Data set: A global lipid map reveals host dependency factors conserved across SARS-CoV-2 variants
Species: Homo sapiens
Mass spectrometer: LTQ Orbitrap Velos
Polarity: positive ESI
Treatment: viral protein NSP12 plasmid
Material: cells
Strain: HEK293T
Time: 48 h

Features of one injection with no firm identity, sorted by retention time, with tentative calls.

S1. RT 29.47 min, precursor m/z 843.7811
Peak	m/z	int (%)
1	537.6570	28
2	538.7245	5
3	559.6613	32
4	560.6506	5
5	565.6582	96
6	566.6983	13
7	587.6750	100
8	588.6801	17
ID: Ion formula probably C53H104NaO5+. Another ion of the same compound would help confirm this.

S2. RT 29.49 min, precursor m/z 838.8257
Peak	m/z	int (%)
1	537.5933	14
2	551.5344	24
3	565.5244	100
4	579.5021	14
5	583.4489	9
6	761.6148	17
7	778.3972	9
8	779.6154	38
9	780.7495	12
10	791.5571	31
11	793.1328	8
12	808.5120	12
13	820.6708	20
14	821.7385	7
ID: Ion formula probably C53H108NO5+. This scan alone may not settle the call.

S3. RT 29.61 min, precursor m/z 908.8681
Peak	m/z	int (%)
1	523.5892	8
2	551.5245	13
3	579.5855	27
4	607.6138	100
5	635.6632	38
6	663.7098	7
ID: The ion is C57H114NO6+.

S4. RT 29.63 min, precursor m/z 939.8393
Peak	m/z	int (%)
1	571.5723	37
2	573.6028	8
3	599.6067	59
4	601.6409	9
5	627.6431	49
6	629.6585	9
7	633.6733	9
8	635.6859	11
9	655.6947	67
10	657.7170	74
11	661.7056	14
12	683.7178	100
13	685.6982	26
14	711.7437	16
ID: Ion formula probably C59H112NaO6+. This scan alone may not settle the call.

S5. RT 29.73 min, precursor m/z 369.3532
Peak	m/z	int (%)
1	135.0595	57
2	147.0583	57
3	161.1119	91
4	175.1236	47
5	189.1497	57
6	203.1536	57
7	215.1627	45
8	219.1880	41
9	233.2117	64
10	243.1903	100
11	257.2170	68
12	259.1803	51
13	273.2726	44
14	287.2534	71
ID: The ion is C27H45+. This scan alone may not settle the call. Some main peaks are unassigned, so the spectrum may be mixed.

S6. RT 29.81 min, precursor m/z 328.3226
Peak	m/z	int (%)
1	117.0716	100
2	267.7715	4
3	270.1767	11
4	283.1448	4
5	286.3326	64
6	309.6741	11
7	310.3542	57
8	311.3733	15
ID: Ion formula probably C20H42NO2+. Some main peaks are unassigned, so the spectrum may be mixed.

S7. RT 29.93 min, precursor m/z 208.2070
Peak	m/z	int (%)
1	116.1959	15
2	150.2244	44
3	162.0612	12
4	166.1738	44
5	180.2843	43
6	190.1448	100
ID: The ion is C14H26N+. Some main peaks are unassigned, so the spectrum may be mixed.

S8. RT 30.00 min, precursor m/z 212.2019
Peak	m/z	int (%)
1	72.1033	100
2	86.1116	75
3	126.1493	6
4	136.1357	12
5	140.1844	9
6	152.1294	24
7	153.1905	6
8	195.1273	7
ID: Ion formula probably C13H26NO+. This scan alone may not settle the call. Some main peaks are unassigned, so the spectrum may be mixed.

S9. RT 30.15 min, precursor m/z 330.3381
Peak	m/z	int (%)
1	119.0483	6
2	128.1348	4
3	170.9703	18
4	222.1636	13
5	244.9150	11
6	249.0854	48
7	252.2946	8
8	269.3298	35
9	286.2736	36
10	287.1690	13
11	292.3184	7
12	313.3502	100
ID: Ion formula probably C20H44NO2+. Some main peaks are unassigned, so the spectrum may be mixed.

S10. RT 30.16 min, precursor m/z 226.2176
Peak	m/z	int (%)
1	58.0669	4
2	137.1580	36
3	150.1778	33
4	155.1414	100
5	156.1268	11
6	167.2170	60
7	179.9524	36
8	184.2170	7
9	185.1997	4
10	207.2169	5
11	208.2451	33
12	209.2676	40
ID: Ion formula probably C14H28NO+. This scan alone may not settle the call. Some main peaks are unassigned, so the spectrum may be mixed.

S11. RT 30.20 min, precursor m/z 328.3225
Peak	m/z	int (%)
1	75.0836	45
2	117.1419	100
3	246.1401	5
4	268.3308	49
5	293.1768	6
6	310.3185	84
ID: Ion formula probably C20H42NO2+. Some main peaks are unassigned, so the spectrum may be mixed.

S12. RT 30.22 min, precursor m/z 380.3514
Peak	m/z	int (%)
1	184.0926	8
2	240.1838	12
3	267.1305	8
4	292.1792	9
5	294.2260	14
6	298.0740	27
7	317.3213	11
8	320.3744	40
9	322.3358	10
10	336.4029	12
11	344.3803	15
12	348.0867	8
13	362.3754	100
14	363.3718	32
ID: Ion formula probably C22H47NNaO2+. Another ion of the same compound would help confirm this. Some main peaks are unassigned, so the spectrum may be mixed.

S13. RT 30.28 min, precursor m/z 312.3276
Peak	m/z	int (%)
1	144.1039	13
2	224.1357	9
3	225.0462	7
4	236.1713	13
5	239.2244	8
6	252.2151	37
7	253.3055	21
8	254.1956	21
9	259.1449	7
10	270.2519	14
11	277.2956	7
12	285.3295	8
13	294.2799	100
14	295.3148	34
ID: Ion formula probably C20H42NO+. This scan alone may not settle the call. Some main peaks are unassigned, so the spectrum may be mixed.

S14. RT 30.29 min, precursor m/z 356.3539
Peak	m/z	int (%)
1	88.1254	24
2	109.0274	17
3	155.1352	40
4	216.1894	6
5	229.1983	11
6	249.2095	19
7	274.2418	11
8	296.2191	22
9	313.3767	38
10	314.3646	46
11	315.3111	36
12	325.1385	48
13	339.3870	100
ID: The ion is C22H46NO2+. Some main peaks are unassigned, so the spectrum may be mixed.

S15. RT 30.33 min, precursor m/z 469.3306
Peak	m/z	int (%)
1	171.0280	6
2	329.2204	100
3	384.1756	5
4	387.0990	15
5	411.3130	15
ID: Ion formula probably C28H46NaO4+. This scan alone may not settle the call. Some main peaks are unassigned, so the spectrum may be mixed.

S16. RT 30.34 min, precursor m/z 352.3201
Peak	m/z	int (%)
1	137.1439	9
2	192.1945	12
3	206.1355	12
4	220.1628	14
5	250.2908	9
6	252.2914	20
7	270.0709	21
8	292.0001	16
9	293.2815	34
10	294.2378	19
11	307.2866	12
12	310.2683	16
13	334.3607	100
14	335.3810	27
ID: Ion formula probably C20H43NNaO2+. Another ion of the same compound would help confirm this. Some main peaks are unassigned, so the spectrum may be mixed.

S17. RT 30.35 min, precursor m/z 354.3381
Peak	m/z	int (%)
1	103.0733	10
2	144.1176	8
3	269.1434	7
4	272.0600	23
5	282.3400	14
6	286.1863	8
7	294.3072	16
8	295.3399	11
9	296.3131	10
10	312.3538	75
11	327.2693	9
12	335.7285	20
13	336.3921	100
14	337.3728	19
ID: Ion formula probably C22H44NO2+. Some main peaks are unassigned, so the spectrum may be mixed.

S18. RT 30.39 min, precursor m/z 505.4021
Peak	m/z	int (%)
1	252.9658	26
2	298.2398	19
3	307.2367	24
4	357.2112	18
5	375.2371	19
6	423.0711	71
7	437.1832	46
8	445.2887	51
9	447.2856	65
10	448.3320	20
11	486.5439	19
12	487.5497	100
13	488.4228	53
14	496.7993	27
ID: Ion formula probably C30H53N2O4+. This scan alone may not settle the call. Some main peaks are unassigned, so the spectrum may be mixed.

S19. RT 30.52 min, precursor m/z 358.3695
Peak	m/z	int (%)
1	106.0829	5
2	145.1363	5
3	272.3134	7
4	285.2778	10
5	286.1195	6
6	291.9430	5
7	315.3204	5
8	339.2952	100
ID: Ion formula probably C22H48NO2+. Some main peaks are unassigned, so the spectrum may be mixed.

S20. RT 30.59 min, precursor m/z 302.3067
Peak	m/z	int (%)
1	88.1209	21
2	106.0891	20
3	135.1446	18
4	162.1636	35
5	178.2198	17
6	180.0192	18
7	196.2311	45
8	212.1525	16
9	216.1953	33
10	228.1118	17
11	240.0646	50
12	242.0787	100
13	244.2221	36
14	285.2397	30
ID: The ion is C18H40NO2+. Some main peaks are unassigned, so the spectrum may be mixed.

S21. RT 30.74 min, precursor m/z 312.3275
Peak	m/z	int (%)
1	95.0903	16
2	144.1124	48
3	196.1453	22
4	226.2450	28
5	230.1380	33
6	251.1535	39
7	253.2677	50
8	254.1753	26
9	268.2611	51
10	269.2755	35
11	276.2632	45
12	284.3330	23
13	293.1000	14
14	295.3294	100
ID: Ion formula probably C20H42NO+. Some main peaks are unassigned, so the spectrum may be mixed.

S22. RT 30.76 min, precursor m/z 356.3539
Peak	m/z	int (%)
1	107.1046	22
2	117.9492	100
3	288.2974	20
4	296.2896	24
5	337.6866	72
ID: The ion is C22H46NO2+. Some main peaks are unassigned, so the spectrum may be mixed.

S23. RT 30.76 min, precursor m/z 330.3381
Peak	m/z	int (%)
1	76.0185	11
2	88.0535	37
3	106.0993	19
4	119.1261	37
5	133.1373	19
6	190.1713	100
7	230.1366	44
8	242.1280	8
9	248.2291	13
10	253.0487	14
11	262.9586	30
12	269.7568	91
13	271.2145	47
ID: Ion formula probably C20H44NO2+. Some main peaks are unassigned, so the spectrum may be mixed.

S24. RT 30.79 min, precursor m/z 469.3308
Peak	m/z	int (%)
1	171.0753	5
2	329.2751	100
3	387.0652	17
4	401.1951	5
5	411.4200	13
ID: Ion formula probably C28H46NaO4+. This scan alone may not settle the call. Some main peaks are unassigned, so the spectrum may be mixed.

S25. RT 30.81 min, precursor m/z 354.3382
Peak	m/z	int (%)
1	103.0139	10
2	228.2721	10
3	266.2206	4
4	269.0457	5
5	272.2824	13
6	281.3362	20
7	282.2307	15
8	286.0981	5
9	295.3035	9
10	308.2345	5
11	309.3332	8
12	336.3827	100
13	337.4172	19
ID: Ion formula probably C22H44NO2+. Some main peaks are unassigned, so the spectrum may be mixed.

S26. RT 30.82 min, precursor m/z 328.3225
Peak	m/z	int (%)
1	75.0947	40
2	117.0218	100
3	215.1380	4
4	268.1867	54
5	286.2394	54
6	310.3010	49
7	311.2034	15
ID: The ion is C20H42NO2+. Some main peaks are unassigned, so the spectrum may be mixed.

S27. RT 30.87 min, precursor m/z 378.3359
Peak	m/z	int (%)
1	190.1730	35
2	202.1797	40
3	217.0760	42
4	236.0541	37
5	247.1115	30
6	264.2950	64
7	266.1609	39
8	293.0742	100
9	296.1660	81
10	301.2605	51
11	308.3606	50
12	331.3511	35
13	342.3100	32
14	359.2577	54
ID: Ion formula probably C22H45NNaO2+. Another ion of the same compound would help confirm this. Some main peaks are unassigned, so the spectrum may be mixed.

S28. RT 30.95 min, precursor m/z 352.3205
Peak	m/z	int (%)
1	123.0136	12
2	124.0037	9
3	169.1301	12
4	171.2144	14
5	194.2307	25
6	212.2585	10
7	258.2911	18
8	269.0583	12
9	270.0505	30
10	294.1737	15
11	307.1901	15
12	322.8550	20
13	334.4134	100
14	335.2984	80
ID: The ion is C20H43NNaO2+. Another ion of the same compound would help confirm this. Some main peaks are unassigned, so the spectrum may be mixed.

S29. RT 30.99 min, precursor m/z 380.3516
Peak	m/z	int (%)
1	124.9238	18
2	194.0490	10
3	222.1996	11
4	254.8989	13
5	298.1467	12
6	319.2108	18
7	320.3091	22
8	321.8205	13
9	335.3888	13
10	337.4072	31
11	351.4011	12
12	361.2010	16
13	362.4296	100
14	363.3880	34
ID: Ion formula probably C22H47NNaO2+. Another ion of the same compound would help confirm this.
